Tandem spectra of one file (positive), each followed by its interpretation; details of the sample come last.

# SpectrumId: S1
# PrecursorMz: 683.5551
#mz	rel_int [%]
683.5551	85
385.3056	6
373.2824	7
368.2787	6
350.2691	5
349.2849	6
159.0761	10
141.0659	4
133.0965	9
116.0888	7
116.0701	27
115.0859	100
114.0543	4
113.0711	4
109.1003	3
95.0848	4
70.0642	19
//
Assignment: Likely formula C39H74N2O7 ([M+H]+, ion C39H75N2O7+). Class: Carboxylic acids and derivatives. (p = 0.90). It comes off at 1307 s.
Peak assignments: 70.0642 C4H8N+ | 115.0859 C5H11N2O+ | 116.0701 C5H10NO2+ | 133.0965 C5H13N2O2+ | 141.0659 C6H9N2O2+ | 159.0761 C6H11N2O3+ | 349.2849 C21H37N2O2+ | 350.2691 C21H36NO3+ | 368.2787 C21H38NO4+ | 373.2824 C23H37N2O2+ | 385.3056 C21H41N2O4+ | 683.5551 C39H75N2O7+ (precursor)

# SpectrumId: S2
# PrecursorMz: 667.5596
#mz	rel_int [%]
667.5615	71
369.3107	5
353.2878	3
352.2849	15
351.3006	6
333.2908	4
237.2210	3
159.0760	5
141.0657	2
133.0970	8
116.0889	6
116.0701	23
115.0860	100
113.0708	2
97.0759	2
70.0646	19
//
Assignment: Likely formula C39H74N2O6 ([M+H]+, ion C39H75N2O6+). Class: Carboxylic acids and derivatives. (p = 0.88). It comes off at 1316 s.
Ranked candidates for C39H74N2O6 [M+H]+: CCCCCCC=CCCCCCCCC(O)CC(=O)OC(CCCCCCCCCCCCC)CC(=O)NC(CCCN)C(=O)O (in silico) (0.11) | none of these (0.89)
Peak assignments: 70.0646 C4H8N+ | 115.0860 C5H11N2O+ | 116.0701 C5H10NO2+ | 133.0970 C5H13N2O2+ | 159.0760 C6H11N2O3+ | 333.2908 C21H37N2O+ | 351.3006 C21H39N2O2+ | 352.2849 C21H38NO3+ | 369.3107 C21H41N2O3+ | 667.5615 C39H75N2O6+ (precursor)

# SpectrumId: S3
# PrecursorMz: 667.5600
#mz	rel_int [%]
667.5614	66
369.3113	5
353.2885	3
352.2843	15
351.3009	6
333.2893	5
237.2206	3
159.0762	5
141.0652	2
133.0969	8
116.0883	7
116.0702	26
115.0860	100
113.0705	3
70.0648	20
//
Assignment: Likely formula C39H74N2O6 ([M+H]+, ion C39H75N2O6+). Class: Carboxylic acids and derivatives. (p = 0.88). It comes off at 1317 s.
Ranked candidates for C39H74N2O6 [M+H]+: CCCCCCC=CCCCCCCCC(O)CC(=O)OC(CCCCCCCCCCCCC)CC(=O)NC(CCCN)C(=O)O (in silico) (0.11) | none of these (0.89)
Peak assignments: 70.0648 C4H8N+ | 115.0860 C5H11N2O+ | 116.0702 C5H10NO2+ | 133.0969 C5H13N2O2+ | 159.0762 C6H11N2O3+ | 333.2893 C21H37N2O+ | 352.2843 C21H38NO3+ | 369.3113 C21H41N2O3+ | 667.5614 C39H75N2O6+ (precursor)

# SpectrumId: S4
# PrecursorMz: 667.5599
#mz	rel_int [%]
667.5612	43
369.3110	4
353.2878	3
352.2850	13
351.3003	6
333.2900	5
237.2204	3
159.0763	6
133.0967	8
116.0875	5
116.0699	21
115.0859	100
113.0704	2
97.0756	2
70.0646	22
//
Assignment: Likely formula C39H74N2O6 ([M+H]+, ion C39H75N2O6+). Class: Carboxylic acids and derivatives. (p = 0.88). It comes off at 1318 s.
Ranked candidates for C39H74N2O6 [M+H]+: CCCCCCC=CCCCCCCCC(O)CC(=O)OC(CCCCCCCCCCCCC)CC(=O)NC(CCCN)C(=O)O (in silico) (0.11) | none of these (0.89)
Peak assignments: 70.0646 C4H8N+ | 115.0859 C5H11N2O+ | 116.0699 C5H10NO2+ | 133.0967 C5H13N2O2+ | 159.0763 C6H11N2O3+ | 333.2900 C21H37N2O+ | 351.3003 C21H39N2O2+ | 352.2850 C21H38NO3+ | 369.3110 C21H41N2O3+ | 667.5612 C39H75N2O6+ (precursor)

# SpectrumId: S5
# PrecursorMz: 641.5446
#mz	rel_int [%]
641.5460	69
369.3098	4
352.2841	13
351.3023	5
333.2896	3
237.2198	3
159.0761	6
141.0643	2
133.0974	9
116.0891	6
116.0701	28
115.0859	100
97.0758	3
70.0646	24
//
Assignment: Likely formula C37H72N2O6 ([M+H]+, ion C37H73N2O6+). Class: Carboxylic acids and derivatives. (p = 0.84). It comes off at 1320 s.
Peak assignments: 70.0646 C4H8N+ | 115.0859 C5H11N2O+ | 116.0701 C5H10NO2+ | 133.0974 C5H13N2O2+ | 159.0761 C6H11N2O3+ | 351.3023 C26H39+ | 352.2841 C21H38NO3+ | 369.3098 C21H41N2O3+ | 641.5460 C37H73N2O6+ (precursor)

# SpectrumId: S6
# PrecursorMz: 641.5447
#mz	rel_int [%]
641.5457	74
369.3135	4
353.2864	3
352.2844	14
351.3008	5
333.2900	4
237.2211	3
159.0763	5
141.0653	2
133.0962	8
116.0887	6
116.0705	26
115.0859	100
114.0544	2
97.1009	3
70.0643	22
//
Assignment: Likely formula C37H72N2O6 ([M+H]+, ion C37H73N2O6+). Class: Carboxylic acids and derivatives. (p = 0.84). It comes off at 1321 s.
Peak assignments: 70.0643 C4H8N+ | 115.0859 C5H11N2O+ | 116.0705 C5H10NO2+ | 133.0962 C5H13N2O2+ | 159.0763 C6H11N2O3+ | 351.3008 C21H39N2O2+ | 352.2844 C21H38NO3+ | 641.5457 C37H73N2O6+ (precursor)

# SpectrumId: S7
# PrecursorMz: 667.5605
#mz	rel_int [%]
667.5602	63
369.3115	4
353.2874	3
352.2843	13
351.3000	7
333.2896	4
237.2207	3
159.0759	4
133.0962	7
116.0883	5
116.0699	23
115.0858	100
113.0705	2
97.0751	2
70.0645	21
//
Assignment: Likely formula C39H74N2O6 ([M+H]+, ion C39H75N2O6+). Class: Carboxylic acids and derivatives. (p = 0.88). It comes off at 1332 s.
Ranked candidates for C39H74N2O6 [M+H]+: CCCCCCC=CCCCCCCCC(O)CC(=O)OC(CCCCCCCCCCCCC)CC(=O)NC(CCCN)C(=O)O (in silico) (0.11) | none of these (0.89)
Peak assignments: 70.0645 C4H8N+ | 115.0858 C5H11N2O+ | 116.0699 C5H10NO2+ | 133.0962 C5H13N2O2+ | 159.0759 C6H11N2O3+ | 333.2896 C21H37N2O+ | 351.3000 C21H39N2O2+ | 352.2843 C21H38NO3+ | 667.5602 C39H75N2O6+ (precursor)

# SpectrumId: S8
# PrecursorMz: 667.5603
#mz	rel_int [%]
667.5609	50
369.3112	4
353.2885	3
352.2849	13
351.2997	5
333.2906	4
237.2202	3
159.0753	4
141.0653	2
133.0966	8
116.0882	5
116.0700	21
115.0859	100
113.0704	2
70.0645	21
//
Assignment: Likely formula C39H74N2O6 ([M+H]+, ion C39H75N2O6+). Class: Carboxylic acids and derivatives. (p = 0.88). It comes off at 1333 s.
Ranked candidates for C39H74N2O6 [M+H]+: CCCCCCC=CCCCCCCCC(O)CC(=O)OC(CCCCCCCCCCCCC)CC(=O)NC(CCCN)C(=O)O (in silico) (0.11) | none of these (0.89)
Peak assignments: 70.0645 C4H8N+ | 115.0859 C5H11N2O+ | 116.0700 C5H10NO2+ | 133.0966 C5H13N2O2+ | 159.0753 C6H11N2O3+ | 351.2997 C21H39N2O2+ | 352.2849 C21H38NO3+ | 667.5609 C39H75N2O6+ (precursor)

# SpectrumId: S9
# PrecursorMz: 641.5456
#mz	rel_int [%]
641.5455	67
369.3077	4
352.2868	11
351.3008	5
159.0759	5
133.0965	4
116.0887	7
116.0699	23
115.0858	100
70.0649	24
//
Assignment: Likely formula C37H72N2O6 ([M+H]+, ion C37H73N2O6+). Class: Carboxylic acids and derivatives. (p = 0.84). It comes off at 1333 s.
Peak assignments: 70.0649 C4H8N+ | 115.0858 C5H11N2O+ | 116.0699 C5H10NO2+ | 133.0965 C5H13N2O2+ | 159.0759 C6H11N2O3+ | 351.3008 C21H39N2O2+ | 352.2868 C24H36N2+• | 369.3077 C21H41N2O3+ | 641.5455 C37H73N2O6+ (precursor)

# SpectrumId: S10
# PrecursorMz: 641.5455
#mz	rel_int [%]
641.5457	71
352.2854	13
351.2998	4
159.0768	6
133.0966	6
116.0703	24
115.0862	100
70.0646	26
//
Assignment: Likely formula C37H72N2O6 ([M+H]+, ion C37H73N2O6+). Class: Carboxylic acids and derivatives. (p = 0.84). It comes off at 1336 s.
Peak assignments: 70.0646 C4H8N+ | 115.0862 C5H11N2O+ | 116.0703 C5H10NO2+ | 133.0966 C5H13N2O2+ | 159.0768 C6H11N2O3+ | 351.2998 C21H39N2O2+ | 352.2854 C21H38NO3+ | 641.5457 C37H73N2O6+ (precursor)

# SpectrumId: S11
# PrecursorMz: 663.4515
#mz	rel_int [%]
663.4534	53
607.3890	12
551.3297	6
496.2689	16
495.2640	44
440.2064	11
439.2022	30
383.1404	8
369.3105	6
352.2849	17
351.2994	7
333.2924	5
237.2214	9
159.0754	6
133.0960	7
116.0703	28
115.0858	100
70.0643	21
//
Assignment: Losses from the precursor: C4H8 to 607.3890. Low-mass fragments fit 159.0754 C6H11N2O3+, 133.0960 C5H13N2O2+, 116.0703 C5H10NO2+, 115.0858 C5H11N2O+, 70.0643 C4H8N+. It comes off at 1339 s.

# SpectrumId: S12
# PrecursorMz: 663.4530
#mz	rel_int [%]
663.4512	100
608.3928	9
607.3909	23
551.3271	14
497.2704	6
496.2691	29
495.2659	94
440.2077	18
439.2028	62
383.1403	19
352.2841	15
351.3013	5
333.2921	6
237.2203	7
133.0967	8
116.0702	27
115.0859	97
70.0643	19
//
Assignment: Losses from the precursor: C4H8 to 607.3909. Low-mass fragments fit 116.0702 C5H10NO2+, 115.0859 C5H11N2O+, 70.0643 C4H8N+. It comes off at 1340 s.

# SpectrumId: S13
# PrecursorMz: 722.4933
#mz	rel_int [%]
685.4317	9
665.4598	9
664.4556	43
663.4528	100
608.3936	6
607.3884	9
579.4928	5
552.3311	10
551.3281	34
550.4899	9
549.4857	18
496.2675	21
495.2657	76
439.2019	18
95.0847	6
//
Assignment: Ion formula probably C44H69NO5P+. (p = 0.58). It comes off at 1340 s.
Peak assignments: 95.0847 C7H11+ | 439.2019 C26H32O4P+ | 495.2657 C30H40O4P+ | 551.3281 C34H48O4P+ | 607.3884 C38H56O4P+ | 663.4528 C42H64O4P+ (C2H5NO lost)

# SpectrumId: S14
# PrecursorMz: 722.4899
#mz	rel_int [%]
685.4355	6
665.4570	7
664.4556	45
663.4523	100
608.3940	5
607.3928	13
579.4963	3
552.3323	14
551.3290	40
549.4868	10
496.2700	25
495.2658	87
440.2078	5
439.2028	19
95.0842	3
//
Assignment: Ion formula probably C44H69NO5P+. (p = 0.58). It comes off at 1341 s.
Peak assignments: 439.2028 C26H32O4P+ | 495.2658 C30H40O4P+ | 551.3290 C34H48O4P+ | 663.4523 C42H64O4P+ (C2H5NO lost)

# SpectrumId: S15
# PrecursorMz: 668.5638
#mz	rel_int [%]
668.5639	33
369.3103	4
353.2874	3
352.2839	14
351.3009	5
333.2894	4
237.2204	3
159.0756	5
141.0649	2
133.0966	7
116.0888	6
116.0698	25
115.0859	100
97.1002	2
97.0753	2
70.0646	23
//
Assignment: Likely formula C39H74N2O6 ([M+H]+, ion C39H75N2O6+). Class: Carboxylic acids and derivatives. The selected precursor is its M+1 isotope peak. (p = 0.81). It comes off at 1344 s.

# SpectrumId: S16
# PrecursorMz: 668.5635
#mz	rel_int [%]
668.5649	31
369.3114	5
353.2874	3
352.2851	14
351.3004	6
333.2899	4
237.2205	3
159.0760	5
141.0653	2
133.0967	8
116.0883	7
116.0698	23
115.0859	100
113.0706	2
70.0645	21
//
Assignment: Likely formula C39H74N2O6 ([M+H]+, ion C39H75N2O6+). Class: Carboxylic acids and derivatives. The selected precursor is its M+1 isotope peak. (p = 0.82). It comes off at 1345 s.

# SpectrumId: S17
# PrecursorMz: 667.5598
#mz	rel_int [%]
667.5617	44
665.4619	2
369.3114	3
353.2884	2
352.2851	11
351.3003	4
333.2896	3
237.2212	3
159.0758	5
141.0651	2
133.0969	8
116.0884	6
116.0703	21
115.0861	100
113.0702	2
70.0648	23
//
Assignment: Ion formula probably C39H75N2O6+. Class: Carboxylic acids and derivatives. (p = 0.88). It comes off at 1352 s.
Peak assignments: 70.0648 C4H8N+ | 115.0861 C5H11N2O+ | 116.0703 C5H10NO2+ | 133.0969 C5H13N2O2+ | 159.0758 C6H11N2O3+ | 351.3003 C21H39N2O2+ | 352.2851 C21H38NO3+ | 667.5617 C39H75N2O6+ (precursor)

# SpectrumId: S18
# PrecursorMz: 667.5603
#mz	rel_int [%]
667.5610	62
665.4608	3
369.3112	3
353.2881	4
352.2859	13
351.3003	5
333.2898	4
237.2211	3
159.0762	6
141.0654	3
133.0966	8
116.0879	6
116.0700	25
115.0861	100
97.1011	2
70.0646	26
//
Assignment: Likely formula C39H74N2O6 ([M+H]+, ion C39H75N2O6+). Class: Carboxylic acids and derivatives. (p = 0.88). It comes off at 1353 s.
Ranked candidates for C39H74N2O6 [M+H]+: CCCCCCC=CCCCCCCCC(O)CC(=O)OC(CCCCCCCCCCCCC)CC(=O)NC(CCCN)C(=O)O (in silico) (0.11) | none of these (0.89)
Peak assignments: 70.0646 C4H8N+ | 115.0861 C5H11N2O+ | 116.0700 C5H10NO2+ | 133.0966 C5H13N2O2+ | 159.0762 C6H11N2O3+ | 333.2898 C21H37N2O+ | 351.3003 C21H39N2O2+ | 667.5610 C39H75N2O6+ (precursor)

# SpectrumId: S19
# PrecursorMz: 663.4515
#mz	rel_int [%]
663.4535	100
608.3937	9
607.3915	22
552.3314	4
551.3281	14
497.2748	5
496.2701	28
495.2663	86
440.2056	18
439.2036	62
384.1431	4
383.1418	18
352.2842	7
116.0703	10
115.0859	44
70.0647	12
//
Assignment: Losses from the precursor: C4H8 to 607.3915. Low-mass fragments fit 116.0703 C5H10NO2+, 115.0859 C5H11N2O+, 70.0647 C4H8N+. It comes off at 1354 s.

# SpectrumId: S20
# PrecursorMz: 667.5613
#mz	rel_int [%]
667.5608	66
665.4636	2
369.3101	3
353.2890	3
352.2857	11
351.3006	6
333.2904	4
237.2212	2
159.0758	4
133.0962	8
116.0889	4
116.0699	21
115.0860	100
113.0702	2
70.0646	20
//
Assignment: Ion formula probably C39H75N2O6+. Class: Carboxylic acids and derivatives. (p = 0.88). It comes off at 1355 s.
Peak assignments: 70.0646 C4H8N+ | 115.0860 C5H11N2O+ | 116.0699 C5H10NO2+ | 133.0962 C5H13N2O2+ | 159.0758 C6H11N2O3+ | 351.3006 C21H39N2O2+ | 667.5608 C39H75N2O6+ (precursor)

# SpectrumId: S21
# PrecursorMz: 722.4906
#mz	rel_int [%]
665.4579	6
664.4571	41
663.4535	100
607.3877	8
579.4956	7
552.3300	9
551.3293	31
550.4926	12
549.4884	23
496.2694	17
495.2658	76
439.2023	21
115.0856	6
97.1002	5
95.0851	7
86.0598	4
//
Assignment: Low-mass fragments fit 115.0856 C5H11N2O+, 95.0851 C7H11+. It comes off at 1355 s.

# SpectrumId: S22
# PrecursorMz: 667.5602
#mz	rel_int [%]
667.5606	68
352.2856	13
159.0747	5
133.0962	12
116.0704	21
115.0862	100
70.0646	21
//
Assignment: Ion formula probably C39H75N2O6+. Class: Carboxylic acids and derivatives. (p = 0.67). It comes off at 1370 s.
Peak assignments: 70.0646 C4H8N+ | 115.0862 C5H11N2O+ | 116.0704 C5H10NO2+ | 133.0962 C5H13N2O2+ | 667.5606 C39H75N2O6+ (precursor)

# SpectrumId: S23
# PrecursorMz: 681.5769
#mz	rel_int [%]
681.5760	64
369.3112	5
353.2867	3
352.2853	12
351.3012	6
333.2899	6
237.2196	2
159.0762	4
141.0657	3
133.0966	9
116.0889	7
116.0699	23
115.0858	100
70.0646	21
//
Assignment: [M+H]+ of C40H76N2O6; a weak lead is CCCCCCCCCCCCCC(CC(=O)NC(CCCN)C(=O)O)OC(=O)CC(O)CCCCCCCC1CC1CCCCCC or something close to it. Class: Carboxylic acids and derivatives. (p = 0.53). It comes off at 1374 s.
Ranked candidates for C40H76N2O6 [M+H]+: CCCCCCCCCCCCCC(CC(=O)NC(CCCN)C(=O)O)OC(=O)C(O)CCCCCCCCC1CC1CCCCCC (0.30) | CCCCCCCCCCCCCC(CC(=O)NC(CCCN)C(=O)O)OC(=O)CC(O)CCCCCCCC1CC1CCCCCC (0.30) | none of these (0.40)
Peak assignments: 70.0646 C4H8N+ | 115.0858 C5H11N2O+ | 116.0699 C5H10NO2+ | 133.0966 C5H13N2O2+ | 159.0762 C6H11N2O3+ | 333.2899 C21H37N2O+ | 352.2853 C21H38NO3+ | 369.3112 C21H41N2O3+ | 681.5760 C40H77N2O6+ (precursor)

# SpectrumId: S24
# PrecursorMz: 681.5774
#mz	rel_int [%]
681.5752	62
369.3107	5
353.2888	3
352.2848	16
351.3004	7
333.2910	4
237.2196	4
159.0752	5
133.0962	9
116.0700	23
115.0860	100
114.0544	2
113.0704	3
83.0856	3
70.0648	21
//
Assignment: [M+H]+ of C40H76N2O6; a weak lead is CCCCCCCCCCCCCC(CC(=O)NC(CCCN)C(=O)O)OC(=O)CC(O)CCCCCCCC1CC1CCCCCC or something close to it. Class: Carboxylic acids and derivatives. (p = 0.53). It comes off at 1376 s.
Ranked candidates for C40H76N2O6 [M+H]+: CCCCCCCCCCCCCC(CC(=O)NC(CCCN)C(=O)O)OC(=O)C(O)CCCCCCCCC1CC1CCCCCC (0.30) | CCCCCCCCCCCCCC(CC(=O)NC(CCCN)C(=O)O)OC(=O)CC(O)CCCCCCCC1CC1CCCCCC (0.30) | none of these (0.40)
Peak assignments: 70.0648 C4H8N+ | 115.0860 C5H11N2O+ | 116.0700 C5H10NO2+ | 133.0962 C5H13N2O2+ | 159.0752 C6H11N2O3+ | 333.2910 C21H37N2O+ | 351.3004 C21H39N2O2+ | 352.2848 C21H38NO3+ | 369.3107 C21H41N2O3+ | 681.5752 C40H77N2O6+ (precursor)

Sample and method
Source: Burkholderia cenocepacia
Acquired on: impact II
Strain: J2315
Method: positive mode, impact II
Genotype: wild type
Medium: M9 minimal medium
Extract: ethyl acetate
Study: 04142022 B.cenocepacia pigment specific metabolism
Keywords: Burkholderia cenocepacia, pyomelanin, biotransformation, methylthiolation, SCFM2
MassIVE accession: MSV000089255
